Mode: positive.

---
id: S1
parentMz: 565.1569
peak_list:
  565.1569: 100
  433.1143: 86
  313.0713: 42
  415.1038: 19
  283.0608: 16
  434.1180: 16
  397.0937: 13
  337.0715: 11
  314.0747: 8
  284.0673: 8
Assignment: Tentatively O=c1cc(-c2ccc(O)cc2)oc2c(C3OC(CO)C(O)C(O)C3OC3OC(CO)C(O)C3O)c(O)cc(O)c12 or a related isomer (C26H28O14, [M+H]+). Class: Flavonoids. Confidence 0.52. It comes off at 134 s.
Peaks: 283.0608 = C16H11O5+ | 313.0713 = C17H13O6+ | 337.0715 = C19H13O6+ | 433.1143 = C21H21O10+ | 565.1569 = C26H29O14+ precursor
Possible structures for C26H28O14 [M+H]+ (probability): Isovitexin 2''-O-arabinoside, O=c1cc(-c2ccc(O)cc2)oc2cc(O)c(C3OC(CO)C(O)C(O)C3OC3OCC(O)C(O)C3O)c(O)c12 (10%) | O=c1cc(-c2ccc(O)cc2)oc2c(C3OC(CO)C(O)C(O)C3OC3OCC(O)C(O)C3O)c(O)cc(O)c12 (6%) | O=c1cc(-c2ccc(O)cc2)oc2c(C3OC(CO)C(O)C(O)C3OC3OC(CO)C(O)C3O)c(O)cc(O)c12 (4%) | something else (80%)

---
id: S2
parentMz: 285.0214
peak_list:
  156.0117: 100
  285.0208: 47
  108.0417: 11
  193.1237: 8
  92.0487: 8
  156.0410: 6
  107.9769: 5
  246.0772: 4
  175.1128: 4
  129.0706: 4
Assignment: Likely Sulfachloropyridazine, Nc1ccc(S(=O)(=O)Nc2ccc(Cl)nn2)cc1 (C10H9ClN4O2S, [M+H]+). Class: Benzene and substituted derivatives. Confidence 0.86. It comes off at 134 s.
Peaks: 92.0487 = C6H6N+ (piece *c1ccc(N)cc1) | 156.0117 = C6H6NO2S+ (piece *S(=O)(=O)c1ccc(N)cc1) | 285.0208 = C10H10ClN4O2S+ precursor
Possible structures for C10H9ClN4O2S [M+H]+ (probability): Sulfachloropyridazine, Nc1ccc(S(=O)(=O)Nc2ccc(Cl)nn2)cc1 (86%) | Sulfaclozine, Nc1ccc(S(=O)(=O)Nc2cncc(Cl)n2)cc1 (4%) | something else (10%)

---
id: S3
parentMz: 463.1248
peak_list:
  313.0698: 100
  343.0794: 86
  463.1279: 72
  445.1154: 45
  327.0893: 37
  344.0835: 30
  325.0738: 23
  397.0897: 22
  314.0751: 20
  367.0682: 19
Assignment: Neutral losses: H2O to 445.1154. Formula: undetermined. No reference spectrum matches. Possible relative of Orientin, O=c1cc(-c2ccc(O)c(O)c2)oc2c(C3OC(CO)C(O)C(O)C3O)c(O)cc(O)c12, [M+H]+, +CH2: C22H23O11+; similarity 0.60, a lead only. It comes off at 135 s.

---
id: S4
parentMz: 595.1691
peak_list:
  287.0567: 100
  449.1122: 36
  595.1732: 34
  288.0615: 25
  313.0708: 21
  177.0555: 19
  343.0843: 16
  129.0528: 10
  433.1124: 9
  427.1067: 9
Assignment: The ion is C27H31O15+. It comes off at 135 s.

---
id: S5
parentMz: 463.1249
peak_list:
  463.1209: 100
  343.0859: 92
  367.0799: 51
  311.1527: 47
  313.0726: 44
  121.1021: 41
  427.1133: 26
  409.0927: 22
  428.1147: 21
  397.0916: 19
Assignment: The ion is C22H23O11+. This scan alone may not settle the call. It comes off at 137 s.

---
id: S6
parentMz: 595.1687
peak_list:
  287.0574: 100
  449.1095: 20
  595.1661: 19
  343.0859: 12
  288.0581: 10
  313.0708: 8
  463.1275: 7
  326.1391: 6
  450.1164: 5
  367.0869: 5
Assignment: The ion is C27H31O15+. It comes off at 137 s.

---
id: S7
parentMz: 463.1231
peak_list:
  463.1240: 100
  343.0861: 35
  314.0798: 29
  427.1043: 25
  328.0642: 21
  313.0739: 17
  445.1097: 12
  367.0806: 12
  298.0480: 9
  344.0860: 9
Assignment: The ion is C22H23O11+. Confidence 0.98. It comes off at 139 s.
Peaks: 313.0739 = C10H17O11+ | 367.0806 = C20H15O7+ (loss of C2H8O4) | 427.1043 = C22H19O9+ (loss of 2 H2O) | 445.1097 = C22H21O10+ (loss of H2O) | 463.1240 = C22H23O11+ precursor

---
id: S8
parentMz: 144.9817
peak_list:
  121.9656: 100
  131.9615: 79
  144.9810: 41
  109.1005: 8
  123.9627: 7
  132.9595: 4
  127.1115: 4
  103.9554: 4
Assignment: Reads as inorganic or metal-containing ion. Confidence 0.80. It comes off at 140 s.

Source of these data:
Organism: Citrus sinensis
Instrument: maXis 4G
This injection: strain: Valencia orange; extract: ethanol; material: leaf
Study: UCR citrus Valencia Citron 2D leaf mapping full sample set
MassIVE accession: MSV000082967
